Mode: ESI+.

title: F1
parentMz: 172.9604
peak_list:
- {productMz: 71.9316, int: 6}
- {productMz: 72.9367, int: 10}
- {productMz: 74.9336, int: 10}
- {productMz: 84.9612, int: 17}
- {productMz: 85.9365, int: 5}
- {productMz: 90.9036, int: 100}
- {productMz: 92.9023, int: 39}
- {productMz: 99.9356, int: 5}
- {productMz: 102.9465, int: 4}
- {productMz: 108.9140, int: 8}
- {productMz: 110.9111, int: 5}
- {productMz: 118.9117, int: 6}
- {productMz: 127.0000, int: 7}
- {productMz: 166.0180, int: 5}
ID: Likely inorganic or metal-containing ion. Retention time: 13.5 min.

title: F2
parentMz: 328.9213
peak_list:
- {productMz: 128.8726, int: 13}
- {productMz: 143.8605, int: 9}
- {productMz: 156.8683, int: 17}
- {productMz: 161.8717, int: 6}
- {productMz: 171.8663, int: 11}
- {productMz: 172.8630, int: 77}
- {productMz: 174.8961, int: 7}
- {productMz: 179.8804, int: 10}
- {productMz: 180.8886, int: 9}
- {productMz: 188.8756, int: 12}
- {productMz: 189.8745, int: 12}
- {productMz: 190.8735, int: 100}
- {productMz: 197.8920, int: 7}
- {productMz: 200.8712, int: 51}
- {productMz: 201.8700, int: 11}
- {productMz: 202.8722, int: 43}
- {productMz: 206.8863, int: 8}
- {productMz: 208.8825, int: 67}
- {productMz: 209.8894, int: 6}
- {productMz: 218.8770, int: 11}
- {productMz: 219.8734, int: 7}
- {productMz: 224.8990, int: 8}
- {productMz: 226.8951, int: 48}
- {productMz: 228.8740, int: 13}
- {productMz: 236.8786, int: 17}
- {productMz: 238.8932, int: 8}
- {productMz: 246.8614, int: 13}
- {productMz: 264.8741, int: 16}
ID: Likely inorganic or metal-containing ion. Retention time: 13.5 min.

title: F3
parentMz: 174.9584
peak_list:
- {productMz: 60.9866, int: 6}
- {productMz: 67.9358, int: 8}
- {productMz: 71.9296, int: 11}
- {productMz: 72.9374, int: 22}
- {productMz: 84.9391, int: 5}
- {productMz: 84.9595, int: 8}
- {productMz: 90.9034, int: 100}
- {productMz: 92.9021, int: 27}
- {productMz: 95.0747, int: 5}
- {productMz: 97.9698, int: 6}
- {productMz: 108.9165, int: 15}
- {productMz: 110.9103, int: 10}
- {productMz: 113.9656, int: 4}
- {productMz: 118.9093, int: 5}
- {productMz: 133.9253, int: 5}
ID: Likely inorganic or metal-containing ion. Retention time: 13.6 min.

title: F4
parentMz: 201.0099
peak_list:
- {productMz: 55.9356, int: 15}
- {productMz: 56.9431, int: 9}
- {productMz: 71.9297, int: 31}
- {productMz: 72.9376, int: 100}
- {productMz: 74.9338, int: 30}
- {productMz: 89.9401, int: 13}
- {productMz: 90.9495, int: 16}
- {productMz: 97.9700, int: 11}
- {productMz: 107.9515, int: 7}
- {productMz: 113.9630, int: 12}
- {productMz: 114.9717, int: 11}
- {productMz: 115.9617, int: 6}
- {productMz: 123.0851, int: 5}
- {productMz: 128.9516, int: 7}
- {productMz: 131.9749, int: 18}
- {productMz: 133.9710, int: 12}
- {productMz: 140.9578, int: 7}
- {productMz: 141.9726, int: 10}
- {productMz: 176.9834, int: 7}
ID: Likely inorganic or metal-containing ion. Retention time: 13.7 min.

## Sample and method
Species: Homo sapiens
Acquired on: maXis
Study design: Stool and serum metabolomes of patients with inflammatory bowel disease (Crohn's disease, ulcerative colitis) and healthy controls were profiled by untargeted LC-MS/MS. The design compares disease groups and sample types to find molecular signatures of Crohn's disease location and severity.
Material: feces
Clinical group: ulcerative colitis
Project: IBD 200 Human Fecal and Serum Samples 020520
